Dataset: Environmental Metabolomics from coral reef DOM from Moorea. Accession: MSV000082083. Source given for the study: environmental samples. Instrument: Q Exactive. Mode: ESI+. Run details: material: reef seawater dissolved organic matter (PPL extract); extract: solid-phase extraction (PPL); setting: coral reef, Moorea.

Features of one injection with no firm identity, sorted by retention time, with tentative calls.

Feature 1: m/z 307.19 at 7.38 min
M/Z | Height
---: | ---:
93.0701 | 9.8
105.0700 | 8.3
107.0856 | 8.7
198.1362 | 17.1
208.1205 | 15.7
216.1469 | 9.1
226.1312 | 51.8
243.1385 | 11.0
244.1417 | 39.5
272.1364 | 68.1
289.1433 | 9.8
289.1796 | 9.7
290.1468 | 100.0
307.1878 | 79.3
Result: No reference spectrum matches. No confident formula. By mass alone: 107.0856 C8H11+, 105.0700 C8H9+, 93.0701 C7H9+.

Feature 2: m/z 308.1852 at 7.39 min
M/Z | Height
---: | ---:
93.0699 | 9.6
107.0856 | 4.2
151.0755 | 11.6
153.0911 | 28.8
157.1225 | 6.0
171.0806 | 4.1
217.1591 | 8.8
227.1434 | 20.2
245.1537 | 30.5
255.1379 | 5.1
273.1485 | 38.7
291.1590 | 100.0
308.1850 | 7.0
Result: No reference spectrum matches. No confident formula. By mass alone: 157.1225 C9H17O2+, 153.0911 C9H13O2+, 151.0755 C9H11O2+, 93.0699 C7H9+.

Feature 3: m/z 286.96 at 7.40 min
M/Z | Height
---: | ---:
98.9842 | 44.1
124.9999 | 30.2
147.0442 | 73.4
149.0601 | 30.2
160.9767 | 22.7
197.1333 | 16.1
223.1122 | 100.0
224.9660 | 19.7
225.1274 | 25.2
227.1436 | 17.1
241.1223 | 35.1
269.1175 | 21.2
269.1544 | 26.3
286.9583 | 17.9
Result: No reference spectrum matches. No confident formula.

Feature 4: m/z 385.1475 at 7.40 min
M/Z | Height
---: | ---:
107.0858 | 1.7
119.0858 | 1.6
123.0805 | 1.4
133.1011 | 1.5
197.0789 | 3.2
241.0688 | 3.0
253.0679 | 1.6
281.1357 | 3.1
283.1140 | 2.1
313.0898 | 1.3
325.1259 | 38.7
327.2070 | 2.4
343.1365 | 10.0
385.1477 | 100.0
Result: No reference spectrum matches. No confident formula.

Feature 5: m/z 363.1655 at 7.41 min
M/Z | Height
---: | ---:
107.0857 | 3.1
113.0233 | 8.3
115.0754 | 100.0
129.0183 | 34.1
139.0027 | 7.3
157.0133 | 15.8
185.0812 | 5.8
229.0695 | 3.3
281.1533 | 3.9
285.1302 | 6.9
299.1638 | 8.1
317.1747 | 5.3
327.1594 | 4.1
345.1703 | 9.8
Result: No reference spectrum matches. No confident formula. By mass alone: 157.0133 C6H5O5+, 129.0183 C5H5O4+, 115.0754 C6H11O2+, 113.0233 C5H5O3+.

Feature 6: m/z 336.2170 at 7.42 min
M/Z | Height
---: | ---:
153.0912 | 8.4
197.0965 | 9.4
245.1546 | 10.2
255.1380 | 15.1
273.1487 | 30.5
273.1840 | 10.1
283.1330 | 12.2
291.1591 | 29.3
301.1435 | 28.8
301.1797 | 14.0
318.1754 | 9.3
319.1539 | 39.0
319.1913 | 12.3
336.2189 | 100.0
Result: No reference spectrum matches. No confident formula. By mass alone: 153.0912 C9H13O2+.

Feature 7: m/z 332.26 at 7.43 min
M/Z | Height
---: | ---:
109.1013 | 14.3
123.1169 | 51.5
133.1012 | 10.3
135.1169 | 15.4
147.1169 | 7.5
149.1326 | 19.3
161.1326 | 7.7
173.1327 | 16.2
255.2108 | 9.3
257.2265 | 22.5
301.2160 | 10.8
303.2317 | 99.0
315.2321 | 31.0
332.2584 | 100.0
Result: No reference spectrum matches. No confident formula. By mass alone: 173.1327 C13H17+, 161.1326 C12H17+, 149.1326 C11H17+, 147.1169 C11H15+, 135.1169 C10H15+, 133.1012 C10H13+, 123.1169 C9H15+, 109.1013 C8H13+.

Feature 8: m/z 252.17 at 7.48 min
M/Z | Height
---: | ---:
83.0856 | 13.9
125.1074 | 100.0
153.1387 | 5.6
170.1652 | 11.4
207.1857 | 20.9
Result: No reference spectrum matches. No confident formula. By mass alone: 170.1652 C9H20N3+, 153.1387 C9H17N2+, 125.1074 C7H13N2+, 83.0856 C6H11+.

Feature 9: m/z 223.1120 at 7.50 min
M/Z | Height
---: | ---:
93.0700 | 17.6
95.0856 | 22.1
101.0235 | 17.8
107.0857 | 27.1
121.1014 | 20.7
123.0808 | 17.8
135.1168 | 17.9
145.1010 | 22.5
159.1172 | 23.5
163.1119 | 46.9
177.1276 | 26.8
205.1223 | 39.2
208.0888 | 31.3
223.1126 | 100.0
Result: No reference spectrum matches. No confident formula. By mass alone: 159.1172 C12H15+, 145.1010 C11H13+.

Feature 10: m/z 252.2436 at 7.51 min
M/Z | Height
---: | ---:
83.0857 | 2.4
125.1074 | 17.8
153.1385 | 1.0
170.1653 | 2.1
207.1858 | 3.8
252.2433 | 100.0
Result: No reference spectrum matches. No confident formula. By mass alone: 170.1653 C9H20N3+, 153.1385 C9H17N2+, 125.1074 C7H13N2+, 83.0857 C6H11+.

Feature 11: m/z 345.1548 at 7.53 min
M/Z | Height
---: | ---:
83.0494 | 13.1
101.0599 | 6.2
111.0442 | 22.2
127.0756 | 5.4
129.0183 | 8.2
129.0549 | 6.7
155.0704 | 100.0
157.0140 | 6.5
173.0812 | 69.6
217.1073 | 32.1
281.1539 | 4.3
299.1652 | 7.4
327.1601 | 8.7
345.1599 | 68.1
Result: The ion at 173.0812 would be the monomer if this is a proton-bound dimer. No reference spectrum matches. No confident formula. By mass alone: 173.0812 C8H13O4+, 155.0704 C8H11O3+, 129.0549 C6H9O3+, 129.0183 C5H5O4+, 127.0756 C7H11O2+, 111.0442 C6H7O2+, 101.0599 C5H9O2+, 83.0494 C5H7O+.

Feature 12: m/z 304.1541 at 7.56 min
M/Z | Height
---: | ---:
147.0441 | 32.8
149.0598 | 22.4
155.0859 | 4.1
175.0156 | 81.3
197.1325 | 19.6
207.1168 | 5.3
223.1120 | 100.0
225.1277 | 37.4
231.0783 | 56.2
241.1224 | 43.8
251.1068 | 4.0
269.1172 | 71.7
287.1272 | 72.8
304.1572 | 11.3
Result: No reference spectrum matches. No confident formula.

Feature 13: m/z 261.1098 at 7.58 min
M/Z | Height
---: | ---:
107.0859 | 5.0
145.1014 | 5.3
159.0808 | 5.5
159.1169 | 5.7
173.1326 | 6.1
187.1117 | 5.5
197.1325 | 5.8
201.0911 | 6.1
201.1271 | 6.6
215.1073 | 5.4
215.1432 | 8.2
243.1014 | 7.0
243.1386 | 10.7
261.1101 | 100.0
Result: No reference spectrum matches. No confident formula. By mass alone: 159.1169 C12H15+, 145.1014 C11H13+, 107.0859 C8H11+.

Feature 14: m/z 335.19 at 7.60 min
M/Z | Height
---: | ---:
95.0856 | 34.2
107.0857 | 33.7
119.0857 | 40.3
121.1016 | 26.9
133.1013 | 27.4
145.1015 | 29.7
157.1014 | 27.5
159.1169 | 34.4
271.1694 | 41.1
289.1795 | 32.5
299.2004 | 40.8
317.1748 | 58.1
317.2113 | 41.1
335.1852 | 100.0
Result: Tentative composition C15H28NO7+. What was isolated is the M+1 isotope of that ion. (p = 0.51)

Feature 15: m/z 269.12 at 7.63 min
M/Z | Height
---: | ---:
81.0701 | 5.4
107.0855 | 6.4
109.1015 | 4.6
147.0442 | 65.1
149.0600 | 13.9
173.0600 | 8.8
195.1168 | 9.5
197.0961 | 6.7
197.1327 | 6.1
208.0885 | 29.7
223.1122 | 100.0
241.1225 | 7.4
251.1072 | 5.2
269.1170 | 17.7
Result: Likely calcium adduct ion: CaC10H26O3Cl+. (p = 0.56)
